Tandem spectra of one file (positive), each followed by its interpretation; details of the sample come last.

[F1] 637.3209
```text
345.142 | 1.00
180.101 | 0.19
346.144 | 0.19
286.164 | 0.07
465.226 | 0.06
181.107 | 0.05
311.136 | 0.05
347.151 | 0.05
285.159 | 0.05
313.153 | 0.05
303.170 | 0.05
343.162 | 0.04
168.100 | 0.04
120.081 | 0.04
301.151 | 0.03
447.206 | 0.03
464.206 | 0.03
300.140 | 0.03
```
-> Tentative composition C34H45N4O8+. Confidence 0.64. Retention time: 6.9 min.
Fragment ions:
  m/z 465.226 C28H33O6+
  m/z 345.142 C15H23NO8+•
  m/z 343.162 C14H23N4O6+
  m/z 313.153 C18H21N2O3+
  m/z 303.170 C17H23N2O3+
  m/z 285.159 C17H21N2O2+
  m/z 180.101 C10H14NO2+

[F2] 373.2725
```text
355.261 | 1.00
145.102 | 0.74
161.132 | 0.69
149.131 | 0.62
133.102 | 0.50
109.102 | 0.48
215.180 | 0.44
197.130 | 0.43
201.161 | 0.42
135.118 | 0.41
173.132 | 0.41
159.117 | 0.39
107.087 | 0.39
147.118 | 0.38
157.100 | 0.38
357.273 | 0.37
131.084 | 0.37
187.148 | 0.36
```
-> Ion formula C24H37O3+; adduct and structure open. Retention time: 6.9 min.

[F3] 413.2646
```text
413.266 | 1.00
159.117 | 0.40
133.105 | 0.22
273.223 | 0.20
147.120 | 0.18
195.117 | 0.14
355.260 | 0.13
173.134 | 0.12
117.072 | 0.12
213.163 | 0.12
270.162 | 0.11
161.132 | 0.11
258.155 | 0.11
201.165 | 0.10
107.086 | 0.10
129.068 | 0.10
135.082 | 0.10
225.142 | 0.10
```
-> Tentative composition C24H38NaO4+. Retention time: 7.0 min.

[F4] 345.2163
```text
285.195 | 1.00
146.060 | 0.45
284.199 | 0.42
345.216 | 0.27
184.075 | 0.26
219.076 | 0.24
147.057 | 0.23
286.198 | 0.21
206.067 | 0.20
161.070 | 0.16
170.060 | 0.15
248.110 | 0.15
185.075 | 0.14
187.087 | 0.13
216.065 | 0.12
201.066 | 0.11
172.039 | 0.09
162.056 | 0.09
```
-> Ion C20H29N2O3+, likely [M+H]+ of C20H28N2O3; structure open. Confidence 0.83. Retention time: 7.0 min.
Fragment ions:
  m/z 345.216 precursor
  m/z 285.195 C18H25N2O+ loss of C2H4O2
  m/z 219.076 C11H11N2O3+
  m/z 216.065 C12H10NO3+
  m/z 201.066 C11H9N2O2+
  m/z 187.087 C11H11N2O+
  m/z 184.075 C12H10NO+
  m/z 172.039 C10H6NO2+
  m/z 170.060 C11H8NO+
  m/z 162.056 C9H8NO2+
  m/z 161.070 C9H9N2O+
  m/z 146.060 C9H8NO+

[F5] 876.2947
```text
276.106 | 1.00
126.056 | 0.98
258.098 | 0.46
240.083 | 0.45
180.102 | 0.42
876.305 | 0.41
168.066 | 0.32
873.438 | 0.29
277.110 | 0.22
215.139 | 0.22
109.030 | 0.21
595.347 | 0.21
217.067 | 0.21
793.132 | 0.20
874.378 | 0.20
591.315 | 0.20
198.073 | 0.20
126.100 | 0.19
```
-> Tentative composition C32H55NNaO25+. Confidence 0.58. Retention time: 7.1 min.
Possible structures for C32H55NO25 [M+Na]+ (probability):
  CC(=O)NC1C(OC2C(O)C(CO)OC(OC3C(O)C(CO)OC(OC4C(CO)OC(O)C(O)C4O)C3OC3OC(C)C(O)C(O)C3O)C2O)OC(CO)C(O)C1O 14%
  CC(=O)NC1C(OC2C(O)C(CO)OC(OC3C(CO)OC(O)C(O)C3OC3OC(CO)C(O)C(O)C3O)C2O)OC(CO)C(OC2OC(C)C(O)C(O)C2O)C1O 7%
  CC(=O)NC1C(OC2C(O)C(CO)OC(OC(C(O)CO)C(O)C(O)C=O)C2O)OC(CO)C(OC2OC(CO)C(O)C(O)C2OC2OC(C)C(O)C(O)C2O)C1O 5%
  CC(=O)NC1C(OC2C(O)C(CO)OC(OC(C(O)CO)C(OC3OC(C)C(O)C(O)C3O)C(O)C=O)C2O)OC(CO)C(OC2OC(CO)C(O)C(O)C2O)C1O 3%
  CC(=O)NC1C(O)OC(CO)C(OC2OC(CO)C(O)C(O)C2O)C1OC1OC(CO)C(OC2OC(COC3OC(C)C(O)C(O)C3O)C(O)C(O)C2O)C(O)C1O 3%
  other 68%
Fragment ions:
  m/z 876.305 precursor
  m/z 276.106 C9H19NNaO7+
  m/z 258.098 C11H16NO6+
  m/z 240.083 C9H15NNaO5+
  m/z 217.067 C7H14NaO6+
  m/z 198.073 C7H13NNaO4+
  m/z 180.102 C10H14NO2+

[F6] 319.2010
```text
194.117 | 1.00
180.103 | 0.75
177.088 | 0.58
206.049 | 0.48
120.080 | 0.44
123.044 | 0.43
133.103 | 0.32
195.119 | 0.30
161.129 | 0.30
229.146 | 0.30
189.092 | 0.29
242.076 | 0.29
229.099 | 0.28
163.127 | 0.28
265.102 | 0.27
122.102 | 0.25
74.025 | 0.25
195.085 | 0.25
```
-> Tentative composition C18H27N2O3+. Some main peaks are unassigned, so the spectrum may be mixed. Retention time: 7.1 min.

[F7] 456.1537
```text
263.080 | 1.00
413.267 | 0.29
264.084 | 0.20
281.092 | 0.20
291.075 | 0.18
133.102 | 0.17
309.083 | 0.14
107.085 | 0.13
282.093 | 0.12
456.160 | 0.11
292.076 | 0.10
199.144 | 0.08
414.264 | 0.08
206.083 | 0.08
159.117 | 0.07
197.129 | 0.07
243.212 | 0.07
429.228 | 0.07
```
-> Ion C26H22N3O5+, likely [M+H]+ of C26H21N3O5; structure open. A better scan would help confirm this. Confidence 0.85. Retention time: 7.1 min.
Possible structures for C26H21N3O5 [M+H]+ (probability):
  O=C(NC(Cc1ccccc1)C(=O)O)c1cc2c([nH]c3ccccc32)c(-c2ccc(CO)o2)n1 (in silico) 18%
  other 82%
Fragment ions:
  m/z 456.160 precursor
  m/z 291.075 C17H11N2O3+
  m/z 281.092 C16H13N2O3+
  m/z 263.080 C13H13NO5+•
  m/z 159.117 C12H15+
  m/z 133.102 C10H13+
  m/z 107.085 C8H11+

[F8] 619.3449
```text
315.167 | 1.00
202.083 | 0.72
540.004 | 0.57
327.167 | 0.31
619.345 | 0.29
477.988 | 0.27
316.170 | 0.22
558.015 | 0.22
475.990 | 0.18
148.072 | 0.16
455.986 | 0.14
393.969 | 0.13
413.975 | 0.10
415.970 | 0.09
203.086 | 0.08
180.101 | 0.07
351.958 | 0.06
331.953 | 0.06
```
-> [M+Na]+ of C33H48N4O6; best candidate, uncertain: Stercobilinogen, CCC1C(=O)NC(Cc2[nH]c(Cc3[nH]c(CC4NC(=O)C(C)C4CC)c(C)c3CCC(=O)O)c(CCC(=O)O)c2C)C1C. Confidence 0.70. Retention time: 7.1 min.
Possible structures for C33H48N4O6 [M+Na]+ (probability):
  Stercobilinogen, CCC1C(=O)NC(Cc2[nH]c(Cc3[nH]c(CC4NC(=O)C(C)C4CC)c(C)c3CCC(=O)O)c(CCC(=O)O)c2C)C1C 70%
  other 30%
Fragment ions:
  m/z 619.345 precursor
  m/z 202.083 C10H13NNaO2+
  m/z 148.072 C4H10N3O3+

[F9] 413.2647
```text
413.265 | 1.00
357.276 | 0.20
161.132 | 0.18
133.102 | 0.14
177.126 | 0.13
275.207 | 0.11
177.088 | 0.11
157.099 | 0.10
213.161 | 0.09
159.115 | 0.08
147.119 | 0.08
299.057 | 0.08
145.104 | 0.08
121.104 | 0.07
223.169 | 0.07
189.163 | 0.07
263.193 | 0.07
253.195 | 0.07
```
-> Ion C24H38NaO4+, likely [M+Na]+ of C24H38O4; structure open. Confidence 0.76. Retention time: 7.1 min.
Possible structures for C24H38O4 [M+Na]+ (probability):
  Apocholic acid, CC(CCC(=O)O)C1CCC2=C3CCC4CC(O)CCC4(C)C3CC(O)C21C 19%
  other 81%
Fragment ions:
  m/z 413.265 precursor
  m/z 357.276 C22H38NaO2+ loss of C2O2
  m/z 253.195 C19H25+
  m/z 223.169 C14H23O2+
  m/z 189.163 C14H21+
  m/z 177.126 C10H18NaO+
  m/z 177.088 C9H14NaO2+
  m/z 161.132 C12H17+
  m/z 133.102 C10H13+

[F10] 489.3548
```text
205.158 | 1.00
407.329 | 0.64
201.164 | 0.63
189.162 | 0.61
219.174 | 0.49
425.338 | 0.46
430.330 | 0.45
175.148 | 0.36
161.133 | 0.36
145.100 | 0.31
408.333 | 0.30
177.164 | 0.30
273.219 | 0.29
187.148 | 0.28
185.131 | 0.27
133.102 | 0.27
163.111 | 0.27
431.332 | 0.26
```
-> Likely euscaphic acid, CC1CCC2(C(=O)O)CCC3(C)C(=CCC4C5(C)CC(O)C(O)C(C)(C)C5CCC43C)C2C1(C)O or a close isomer (C30H48O5, [M+H]+). Confidence 0.88. Retention time: 7.1 min.
Possible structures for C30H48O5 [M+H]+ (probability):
  euscaphic acid, CC1CCC2(C(=O)O)CCC3(C)C(=CCC4C5(C)CC(O)C(O)C(C)(C)C5CCC43C)C2C1(C)O 35%
  arjunic acid, CC1(C)CCC2(C(=O)O)CCC3(C)C(=CCC4C5(C)CC(O)C(O)C(C)(C)C5CCC43C)C2C1O 7%
  CC(C(=O)O)C1(O)CCC2C3=CCC4C5(C)CC(O)C(O)C(C)(C)C5CCC4(C)C3(C)CCC21C 4%
  CC1(C)CCC2(C(=O)O)CCC3(C)C(=CCC4C5(C)CC(O)C(O)C(C)(C)C5CCC43C)C2(O)C1 4%
  other 50%
Fragment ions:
  m/z 407.329 C29H43O+ loss of CH6O4
  m/z 219.174 C15H23O+
  m/z 205.158 C14H21O+
  m/z 201.164 C15H21+
  m/z 187.148 C14H19+
  m/z 177.164 C13H21+
  m/z 175.148 C13H19+
  m/z 163.111 C11H15O+
  m/z 161.133 C12H17+
  m/z 145.100 C11H13+

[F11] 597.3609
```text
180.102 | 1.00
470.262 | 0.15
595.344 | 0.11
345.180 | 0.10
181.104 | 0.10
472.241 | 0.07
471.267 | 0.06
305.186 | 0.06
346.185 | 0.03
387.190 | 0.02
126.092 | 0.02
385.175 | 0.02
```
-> [M+H]+ of C33H48N4O6; a weak lead is Stercobilinogen, CCC1C(=O)NC(Cc2[nH]c(Cc3[nH]c(CC4NC(=O)C(C)C4CC)c(C)c3CCC(=O)O)c(CCC(=O)O)c2C)C1C or something close to it. Confidence 0.52. Retention time: 7.2 min.
Possible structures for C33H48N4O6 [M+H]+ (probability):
  Stercobilinogen, CCC1C(=O)NC(Cc2[nH]c(Cc3[nH]c(CC4NC(=O)C(C)C4CC)c(C)c3CCC(=O)O)c(CCC(=O)O)c2C)C1C 48%
  other 52%
Fragment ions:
  m/z 470.262 C26H36N3O5+
  m/z 345.180 C19H25N2O4+
  m/z 305.186 C17H25N2O3+
  m/z 180.102 C10H14NO2+

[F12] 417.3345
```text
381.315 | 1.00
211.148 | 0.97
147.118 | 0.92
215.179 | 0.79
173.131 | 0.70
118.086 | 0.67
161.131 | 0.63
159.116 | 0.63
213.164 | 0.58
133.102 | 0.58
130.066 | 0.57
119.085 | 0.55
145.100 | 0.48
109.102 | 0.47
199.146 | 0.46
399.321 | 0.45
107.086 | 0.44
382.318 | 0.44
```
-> Ion formula C27H45O3+; adduct and structure open. A better scan would help confirm this. Confidence 0.98. Retention time: 7.2 min.
Possible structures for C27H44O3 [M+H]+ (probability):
  Calcitriol, C=C1C(=CC=C2CCCC3(C)C2CCC3C(C)CCCC(C)(C)O)CC(O)CC1O 22%
  Secalciferol, C=C1CCC(O)CC1=CC=C1CCCC2(C)C1CCC2C(C)CCC(O)C(C)(C)O 15%
  Tacalcitol, C=C1C(=CC=C2CCCC3(C)C2CCC3C(C)CCC(O)C(C)C)CC(O)CC1O 9%
  other 54%
Fragment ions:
  m/z 381.315 C27H41O+ loss of 2 H2O
  m/z 215.179 C16H23+
  m/z 213.164 C16H21+
  m/z 211.148 C16H19+
  m/z 159.116 C12H15+
  m/z 147.118 C11H15+
  m/z 133.102 C10H13+
  m/z 119.085 C9H11+
  m/z 109.102 C8H13+
  m/z 107.086 C8H11+

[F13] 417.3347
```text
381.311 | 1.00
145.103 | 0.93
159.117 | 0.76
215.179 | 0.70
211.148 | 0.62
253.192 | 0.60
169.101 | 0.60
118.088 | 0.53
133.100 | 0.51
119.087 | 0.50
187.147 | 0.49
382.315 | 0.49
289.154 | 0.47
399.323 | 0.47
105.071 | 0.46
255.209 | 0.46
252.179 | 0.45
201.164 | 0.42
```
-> Ion formula C27H45O3+; adduct and structure open. A better scan would help confirm this. Retention time: 7.3 min.

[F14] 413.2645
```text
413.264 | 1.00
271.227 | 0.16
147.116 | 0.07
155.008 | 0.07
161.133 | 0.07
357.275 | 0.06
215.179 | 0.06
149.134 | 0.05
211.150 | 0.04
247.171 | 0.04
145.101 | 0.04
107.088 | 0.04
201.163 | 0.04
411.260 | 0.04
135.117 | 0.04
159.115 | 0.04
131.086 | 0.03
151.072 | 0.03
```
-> Ion C24H38NaO4+, likely [M+Na]+ of C24H38O4; structure open. Likely class: Steroids and steroid derivatives. Confidence 0.81. Retention time: 7.4 min.
Possible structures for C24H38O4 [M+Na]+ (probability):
  Apocholic acid, CC(CCC(=O)O)C1CCC2=C3CCC4CC(O)CCC4(C)C3CC(O)C21C 33%
  3beta,7beta-Dihydroxychol-5-en-24-oic Acid, CC(CCC(=O)O)C1CCC2C3C(O)C=C4CC(O)CCC4(C)C3CCC12C 4%
  other 63%
Fragment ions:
  m/z 357.275 C22H38NaO2+ loss of C2O2
  m/z 271.227 C16H31O3+
  m/z 215.179 C16H23+
  m/z 201.163 C15H21+
  m/z 161.133 C12H17+
  m/z 151.072 C7H12NaO2+
  m/z 147.116 C11H15+
  m/z 145.101 C11H13+
  m/z 135.117 C10H15+
  m/z 131.086 C10H11+

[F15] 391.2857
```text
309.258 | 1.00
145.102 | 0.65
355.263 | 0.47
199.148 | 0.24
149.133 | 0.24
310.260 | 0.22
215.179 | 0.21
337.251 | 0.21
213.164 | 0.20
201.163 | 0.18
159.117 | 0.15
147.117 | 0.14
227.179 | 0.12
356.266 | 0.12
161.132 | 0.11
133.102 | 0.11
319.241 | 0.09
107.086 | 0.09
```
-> [M+H]+ of C24H38O4; best candidate, uncertain: 12-Ketolithocholic acid, CC(CCC(=O)O)C1CCC2C3CCC4CC(O)CCC4(C)C3CC(=O)C12C. Likely class: Steroids and steroid derivatives. Confidence 0.56. Retention time: 7.4 min.
Possible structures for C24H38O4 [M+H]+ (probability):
  12-Ketolithocholic acid, CC(CCC(=O)O)C1CCC2C3CCC4CC(O)CCC4(C)C3CC(=O)C12C 56%
  CC(CC(O)C(=O)O)C1CCC2C3CCC4CCCCC4(C)C3CC(=O)C12C 5%
  7beta-Hydroxy-12-oxo-5beta-cholan-24-oic Acid, CC(CCC(=O)O)C1CCC2C3C(O)CC4CCCCC4(C)C3CC(=O)C12C 4%
  other 35%
Fragment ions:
  m/z 355.263 C24H35O2+ loss of 2 H2O
  m/z 337.251 C24H33O+ loss of 3 H2O
  m/z 319.241 C24H31+ loss of H8O4
  m/z 309.258 C23H33+ loss of CH6O4
  m/z 227.179 C17H23+
  m/z 215.179 C16H23+
  m/z 213.164 C16H21+
  m/z 201.163 C15H21+
  m/z 199.148 C15H19+
  m/z 161.132 C12H17+
  m/z 159.117 C12H15+
  m/z 149.133 C11H17+
  m/z 147.117 C11H15+
  m/z 145.102 C11H13+
  m/z 133.102 C10H13+
  m/z 107.086 C8H11+

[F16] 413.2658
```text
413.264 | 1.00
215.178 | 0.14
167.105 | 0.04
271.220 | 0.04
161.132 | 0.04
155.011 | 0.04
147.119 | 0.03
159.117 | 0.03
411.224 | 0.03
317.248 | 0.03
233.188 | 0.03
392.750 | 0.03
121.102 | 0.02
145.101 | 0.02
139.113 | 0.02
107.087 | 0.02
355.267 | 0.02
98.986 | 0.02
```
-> Tentative composition C24H38NaO4+. Likely class: Steroids and steroid derivatives. Confidence 0.68. Retention time: 7.5 min.
Possible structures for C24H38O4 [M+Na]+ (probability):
  Apocholic acid, CC(CCC(=O)O)C1CCC2=C3CCC4CC(O)CCC4(C)C3CC(O)C21C 33%
  3alpha,12beta-Dihydroxy-5beta-chol-9(11)-en-24-oic Acid, CC(CCC(=O)O)C1CCC2C3CCC4CC(O)CCC4(C)C3=CC(O)C12C 11%
  3beta,6beta-Dihydroxychol-4-en-24-oic Acid, CC(CCC(=O)O)C1CCC2C3CC(O)C4=CC(O)CCC4(C)C3CCC12C 4%
  other 52%
Fragment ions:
  m/z 413.264 precursor
  m/z 317.248 C21H33O2+ loss of C3H5NaO2
  m/z 233.188 C14H26NaO+
  m/z 215.178 C16H23+
  m/z 167.105 C8H16NaO2+
  m/z 161.132 C12H17+
  m/z 159.117 C12H15+
  m/z 145.101 C11H13+
  m/z 139.113 C9H15O+
  m/z 121.102 C9H13+

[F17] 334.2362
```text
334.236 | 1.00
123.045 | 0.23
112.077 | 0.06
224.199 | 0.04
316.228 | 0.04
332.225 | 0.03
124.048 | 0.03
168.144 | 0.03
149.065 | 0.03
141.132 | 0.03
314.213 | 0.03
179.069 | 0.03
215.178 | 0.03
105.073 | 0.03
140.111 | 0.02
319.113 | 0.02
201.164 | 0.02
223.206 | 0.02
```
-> Tentative composition C20H32NO3+. Retention time: 7.6 min.

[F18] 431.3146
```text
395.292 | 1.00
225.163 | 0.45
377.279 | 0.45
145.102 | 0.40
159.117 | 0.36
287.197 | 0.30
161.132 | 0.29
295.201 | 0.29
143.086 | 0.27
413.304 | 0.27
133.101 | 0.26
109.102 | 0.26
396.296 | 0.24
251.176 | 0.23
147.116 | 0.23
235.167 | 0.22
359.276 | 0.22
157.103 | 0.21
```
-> Ion formula C27H43O4+; adduct and structure open. A better scan would help confirm this. Retention time: 7.6 min.

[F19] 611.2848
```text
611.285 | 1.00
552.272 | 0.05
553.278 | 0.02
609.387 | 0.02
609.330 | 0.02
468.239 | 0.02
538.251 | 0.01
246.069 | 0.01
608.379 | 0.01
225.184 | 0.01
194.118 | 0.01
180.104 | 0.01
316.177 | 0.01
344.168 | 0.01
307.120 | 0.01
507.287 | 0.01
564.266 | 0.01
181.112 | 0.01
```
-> Unknown. Retention time: 7.6 min.

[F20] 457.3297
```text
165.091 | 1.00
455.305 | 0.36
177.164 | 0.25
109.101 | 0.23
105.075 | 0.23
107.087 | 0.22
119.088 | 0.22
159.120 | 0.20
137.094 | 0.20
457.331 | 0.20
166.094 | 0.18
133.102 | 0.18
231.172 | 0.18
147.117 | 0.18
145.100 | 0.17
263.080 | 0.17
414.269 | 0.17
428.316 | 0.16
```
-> Tentative composition C29H45O4+. Some main peaks are unassigned, so the spectrum may be mixed. Retention time: 7.7 min.

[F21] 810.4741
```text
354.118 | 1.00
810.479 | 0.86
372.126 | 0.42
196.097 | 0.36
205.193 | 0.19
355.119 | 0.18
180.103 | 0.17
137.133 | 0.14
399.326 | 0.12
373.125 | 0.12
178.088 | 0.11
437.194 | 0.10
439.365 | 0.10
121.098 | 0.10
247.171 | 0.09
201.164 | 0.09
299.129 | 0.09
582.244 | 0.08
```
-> Fragments with one fitting formula: 137.133 C10H17+. Retention time: 7.7 min.

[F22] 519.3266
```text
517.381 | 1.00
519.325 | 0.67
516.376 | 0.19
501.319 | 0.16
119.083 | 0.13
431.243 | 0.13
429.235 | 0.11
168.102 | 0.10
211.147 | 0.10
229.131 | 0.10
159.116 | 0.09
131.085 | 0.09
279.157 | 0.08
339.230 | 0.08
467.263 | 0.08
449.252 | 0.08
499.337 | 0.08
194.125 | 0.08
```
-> Neutral losses: H2O to 501.319. Fragments with one fitting formula: 159.116 C12H15+, 131.085 C10H11+. Retention time: 7.7 min.

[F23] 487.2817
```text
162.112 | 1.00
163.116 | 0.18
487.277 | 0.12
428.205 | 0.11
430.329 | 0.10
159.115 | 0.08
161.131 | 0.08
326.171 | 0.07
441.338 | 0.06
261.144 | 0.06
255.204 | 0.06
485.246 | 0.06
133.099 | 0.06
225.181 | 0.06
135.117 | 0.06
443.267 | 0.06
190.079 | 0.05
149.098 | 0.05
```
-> Fragments with one fitting formula: 135.117 C10H15+. Retention time: 7.8 min.

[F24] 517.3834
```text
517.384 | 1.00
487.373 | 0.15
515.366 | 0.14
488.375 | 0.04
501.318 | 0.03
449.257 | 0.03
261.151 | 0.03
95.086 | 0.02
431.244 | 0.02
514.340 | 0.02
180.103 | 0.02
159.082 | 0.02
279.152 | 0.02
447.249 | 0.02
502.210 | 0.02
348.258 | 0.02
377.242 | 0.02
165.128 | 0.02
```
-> Neutral losses: CH2O to 487.373. Fragments with one fitting formula: 95.086 C7H11+. Retention time: 7.8 min.

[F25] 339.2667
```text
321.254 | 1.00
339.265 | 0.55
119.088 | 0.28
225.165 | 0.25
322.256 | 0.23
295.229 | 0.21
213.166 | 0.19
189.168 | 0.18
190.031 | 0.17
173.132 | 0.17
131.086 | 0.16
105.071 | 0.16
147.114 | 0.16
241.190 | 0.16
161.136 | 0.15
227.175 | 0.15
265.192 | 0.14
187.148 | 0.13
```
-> Fragments with one fitting formula: 173.132 C13H17+, 105.071 C8H9+. Retention time: 7.9 min.

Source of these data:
Sample origin: Homo sapiens
Instrument: maXis
Sample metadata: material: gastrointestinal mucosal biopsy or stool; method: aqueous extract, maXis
Dataset: Human dataset
Keywords: Human, Gastrointestinal tract
Accession: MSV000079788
